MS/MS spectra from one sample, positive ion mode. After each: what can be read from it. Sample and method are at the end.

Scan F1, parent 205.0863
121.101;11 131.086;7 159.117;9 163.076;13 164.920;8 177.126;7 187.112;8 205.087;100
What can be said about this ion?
Ion formula probably C12H13O3+. RT = 14.0 min

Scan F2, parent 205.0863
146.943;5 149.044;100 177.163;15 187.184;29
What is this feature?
Ion formula probably C12H13O3+. A better scan would help confirm this. Much of the strong signal is not assigned to this ion. RT = 14.0 min

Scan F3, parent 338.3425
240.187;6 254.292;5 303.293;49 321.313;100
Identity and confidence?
The ion is C22H44NO+. A better scan would help confirm this. RT = 14.0 min

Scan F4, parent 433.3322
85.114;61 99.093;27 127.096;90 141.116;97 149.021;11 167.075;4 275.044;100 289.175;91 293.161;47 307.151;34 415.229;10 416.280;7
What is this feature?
Ion formula probably C27H45O4+. A better scan would help confirm this. Much of the strong signal is not assigned to this ion. RT = 14.1 min

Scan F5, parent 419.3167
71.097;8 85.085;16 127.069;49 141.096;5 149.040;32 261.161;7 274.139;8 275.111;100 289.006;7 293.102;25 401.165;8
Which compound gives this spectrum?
Ion formula probably C26H43O4+. A better scan would help confirm this. Much of the strong signal is not assigned to this ion. RT = 14.1 min

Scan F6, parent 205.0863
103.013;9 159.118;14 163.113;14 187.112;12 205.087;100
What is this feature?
The ion is C12H13O3+. A better scan would help confirm this. RT = 14.2 min

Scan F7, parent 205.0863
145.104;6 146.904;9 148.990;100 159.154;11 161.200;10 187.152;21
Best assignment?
The ion is C12H13O3+. A better scan would help confirm this. Much of the strong signal is not assigned to this ion. RT = 14.2 min

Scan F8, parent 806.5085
152.007;6(C3H3N3NaO3+) 219.175;5(C15H23O+) 241.157;5(C15H22NaO+) 370.175;24 588.343;17 806.510;100(precursor)
Identity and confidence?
Tentatively CC(C)Cc1cc(Cn2c(=O)n(Cc3cc(CC(C)C)c(O)c(C(C)(C)C)c3)c(=O)n(Cc3cc(CC(C)C)c(O)c(C(C)(C)C)c3)c2=O)cc(C(C)(C)C)c1O or a related isomer (C48H69N3O6, [M+Na]+). Class: Benzene and substituted derivatives. Estimated probability 0.51. RT = 14.2 min.
Candidates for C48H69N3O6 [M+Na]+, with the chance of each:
Irganox 3114, CC(C)(C)c1cc(Cn2c(=O)n(Cc3cc(C(C)(C)C)c(O)c(C(C)(C)C)c3)c(=O)n(Cc3cc(C(C)(C)C)c(O)c(C(C)(C)C)c3)c2=O)cc(C(C)(C)C)c1O (0.30)
CC(C)Cc1cc(Cn2c(=O)n(Cc3cc(CC(C)C)c(O)c(C(C)(C)C)c3)c(=O)n(Cc3cc(CC(C)C)c(O)c(C(C)(C)C)c3)c2=O)cc(C(C)(C)C)c1O (0.03)
none of these (0.67)

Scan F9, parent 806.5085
241.171;7(C16H21N2+) 370.170;45 588.341;100(C33H47N3NaO5+)
Identity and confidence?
C48H69N3NaO6+; most likely C48H69N3O6 as [M+Na]+. No structure assigned. Class: Benzene and substituted derivatives. A better scan would help confirm this. Estimated probability 0.75. RT = 14.2 min.
Candidates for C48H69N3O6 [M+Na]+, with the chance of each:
Irganox 3114, CC(C)(C)c1cc(Cn2c(=O)n(Cc3cc(C(C)(C)C)c(O)c(C(C)(C)C)c3)c(=O)n(Cc3cc(C(C)(C)C)c(O)c(C(C)(C)C)c3)c2=O)cc(C(C)(C)C)c1O (0.30)
none of these (0.70)

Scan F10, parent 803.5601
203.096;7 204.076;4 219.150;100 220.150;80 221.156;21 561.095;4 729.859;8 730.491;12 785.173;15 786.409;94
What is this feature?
Ion formula probably C48H73N4O6+. The selected precursor is its M+2 isotope peak. RT = 14.2 min

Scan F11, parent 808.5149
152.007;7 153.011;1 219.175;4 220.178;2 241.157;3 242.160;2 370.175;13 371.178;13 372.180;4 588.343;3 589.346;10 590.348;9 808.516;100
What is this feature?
C48H69N3NaO6+; most likely C48H69N3O6 as [M+Na]+. No structure assigned. The selected precursor is its M+2 isotope peak. Estimated probability 0.70. RT = 14.3 min

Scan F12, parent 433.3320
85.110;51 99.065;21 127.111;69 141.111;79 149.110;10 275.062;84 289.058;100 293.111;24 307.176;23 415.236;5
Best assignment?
Ion formula probably C27H45O4+. A better scan would help confirm this. Much of the strong signal is not assigned to this ion. RT = 14.3 min

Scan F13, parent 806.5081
152.007;6(C3H3N3NaO3+) 219.175;5(C15H23O+) 241.157;5(C15H22NaO+) 370.175;25(C18H25N3NaO4+) 588.342;17 806.509;100(precursor)
Which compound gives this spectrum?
Tentatively CC(C)Cc1cc(Cn2c(=O)n(Cc3cc(CC(C)C)c(O)c(C(C)(C)C)c3)c(=O)n(Cc3cc(CC(C)C)c(O)c(C(C)(C)C)c3)c2=O)cc(C(C)(C)C)c1O or a related isomer (C48H69N3O6, [M+Na]+). Class: Benzene and substituted derivatives. Estimated probability 0.51. RT = 14.4 min.
Candidates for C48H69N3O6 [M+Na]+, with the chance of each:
Irganox 3114, CC(C)(C)c1cc(Cn2c(=O)n(Cc3cc(C(C)(C)C)c(O)c(C(C)(C)C)c3)c(=O)n(Cc3cc(C(C)(C)C)c(O)c(C(C)(C)C)c3)c2=O)cc(C(C)(C)C)c1O (0.30)
CC(C)Cc1cc(Cn2c(=O)n(Cc3cc(CC(C)C)c(O)c(C(C)(C)C)c3)c(=O)n(Cc3cc(CC(C)C)c(O)c(C(C)(C)C)c3)c2=O)cc(C(C)(C)C)c1O (0.03)
none of these (0.67)

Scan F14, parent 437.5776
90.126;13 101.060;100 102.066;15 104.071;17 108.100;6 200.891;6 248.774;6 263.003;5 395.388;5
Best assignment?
Fragments with one fitting formula: 104.071 C4H10NO2+, 101.060 C5H9O2+. No formula scored well. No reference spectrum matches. RT = 14.5 min

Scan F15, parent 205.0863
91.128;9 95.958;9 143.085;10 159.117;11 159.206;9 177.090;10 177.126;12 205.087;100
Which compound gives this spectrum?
Ion formula probably C12H13O3+. A better scan would help confirm this. RT = 14.5 min

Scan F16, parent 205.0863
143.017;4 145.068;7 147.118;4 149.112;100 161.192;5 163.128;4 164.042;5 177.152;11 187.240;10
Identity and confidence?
Ion formula probably C12H13O3+. A better scan would help confirm this. Much of the strong signal is not assigned to this ion. RT = 14.5 min

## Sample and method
Species: Homo sapiens
Acquired on: LTQ Velos ETD
Run details: clinical group: reference population (no known metabolic disease); method: lipidomics LC-MS/MS positive mode; material: cerebrospinal fluid
Project: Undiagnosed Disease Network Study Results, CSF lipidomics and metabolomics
